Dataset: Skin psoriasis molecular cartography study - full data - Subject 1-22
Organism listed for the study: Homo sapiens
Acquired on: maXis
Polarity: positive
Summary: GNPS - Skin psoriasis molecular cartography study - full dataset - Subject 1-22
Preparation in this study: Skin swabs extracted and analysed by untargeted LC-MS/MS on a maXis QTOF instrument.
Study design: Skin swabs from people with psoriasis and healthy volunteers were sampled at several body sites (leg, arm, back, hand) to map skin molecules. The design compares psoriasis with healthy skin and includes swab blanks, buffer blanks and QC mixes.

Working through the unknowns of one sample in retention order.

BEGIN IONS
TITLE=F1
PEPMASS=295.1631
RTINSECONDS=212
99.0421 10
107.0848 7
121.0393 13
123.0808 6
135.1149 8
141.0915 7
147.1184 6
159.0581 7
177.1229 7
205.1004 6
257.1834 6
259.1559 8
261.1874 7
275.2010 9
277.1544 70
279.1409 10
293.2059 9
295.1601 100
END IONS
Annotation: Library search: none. Candidate ion formulas, none certain: C15H23N2O4+, score 0.52. The first would be C15H22N2O4 as [M+H]+. Assuming C15H23N2O4+: fragment formulas: 277.1544 C15H21N2O3+, 177.1229 C7H17N2O3+, 141.0915 C8H13O2+, 123.0808 C8H11O+, 121.0393 C6H5N2O+, 107.0848 C8H11+.

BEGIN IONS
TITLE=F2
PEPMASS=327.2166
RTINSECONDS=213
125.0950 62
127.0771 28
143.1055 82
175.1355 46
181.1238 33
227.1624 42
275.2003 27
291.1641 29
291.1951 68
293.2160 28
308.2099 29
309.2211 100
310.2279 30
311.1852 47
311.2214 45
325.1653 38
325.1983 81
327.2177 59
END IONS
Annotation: Ion formula probably C18H31O5+. A better scan would help confirm this.

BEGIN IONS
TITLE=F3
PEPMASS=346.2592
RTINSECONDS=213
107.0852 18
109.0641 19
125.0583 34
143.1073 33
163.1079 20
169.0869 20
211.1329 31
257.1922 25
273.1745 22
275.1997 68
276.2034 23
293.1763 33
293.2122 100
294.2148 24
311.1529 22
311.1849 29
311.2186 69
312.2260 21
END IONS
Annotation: Ion formula probably C18H36NO5+.

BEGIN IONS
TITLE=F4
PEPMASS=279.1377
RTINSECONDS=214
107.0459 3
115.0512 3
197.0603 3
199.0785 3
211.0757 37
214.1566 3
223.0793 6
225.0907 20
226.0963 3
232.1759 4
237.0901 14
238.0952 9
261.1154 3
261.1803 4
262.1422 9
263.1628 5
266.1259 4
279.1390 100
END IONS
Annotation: C19H19O2+; most likely C19H18O2 as [M+H]+. No structure assigned. (p = 0.71).
Assigned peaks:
  197.0603 C13H9O2+ (C6H10 lost)
  211.0757 C14H11O2+ (C5H8 lost)
  225.0907 C15H13O2+ (C4H6 lost)
  237.0901 C16H13O2+ (C3H6 lost)
  279.1390 precursor

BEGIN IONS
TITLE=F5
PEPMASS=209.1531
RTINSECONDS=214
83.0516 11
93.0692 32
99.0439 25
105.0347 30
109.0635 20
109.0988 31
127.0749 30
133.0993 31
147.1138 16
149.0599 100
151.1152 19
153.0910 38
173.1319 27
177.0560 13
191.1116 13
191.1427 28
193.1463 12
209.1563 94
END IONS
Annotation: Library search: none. No confident formula. Mass differences fit H2O to 191.1427, 2 H2O to 173.1319, C4H8 to 153.0910. Fragments with one fitting formula: 93.0692 C7H9+.

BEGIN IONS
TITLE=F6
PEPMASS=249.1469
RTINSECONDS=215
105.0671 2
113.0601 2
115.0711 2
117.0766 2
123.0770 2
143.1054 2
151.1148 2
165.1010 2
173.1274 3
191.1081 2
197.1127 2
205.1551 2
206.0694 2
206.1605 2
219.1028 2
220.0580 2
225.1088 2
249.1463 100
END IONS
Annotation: Ion formula probably C15H21O3+. A better scan would help confirm this.

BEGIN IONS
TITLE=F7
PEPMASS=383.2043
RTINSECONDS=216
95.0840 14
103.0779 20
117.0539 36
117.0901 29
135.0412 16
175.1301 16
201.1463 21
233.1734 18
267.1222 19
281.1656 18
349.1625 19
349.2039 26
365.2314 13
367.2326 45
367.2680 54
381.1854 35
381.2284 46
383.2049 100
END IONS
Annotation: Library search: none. No confident formula. Fragments with one fitting formula: 117.0539 C5H9O3+.

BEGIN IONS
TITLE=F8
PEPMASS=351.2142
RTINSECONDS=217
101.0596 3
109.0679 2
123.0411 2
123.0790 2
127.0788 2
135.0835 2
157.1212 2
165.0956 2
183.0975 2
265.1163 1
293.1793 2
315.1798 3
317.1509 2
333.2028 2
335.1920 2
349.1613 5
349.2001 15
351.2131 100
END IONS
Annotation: Ion formula probably C20H31O5+. A better scan would help confirm this.
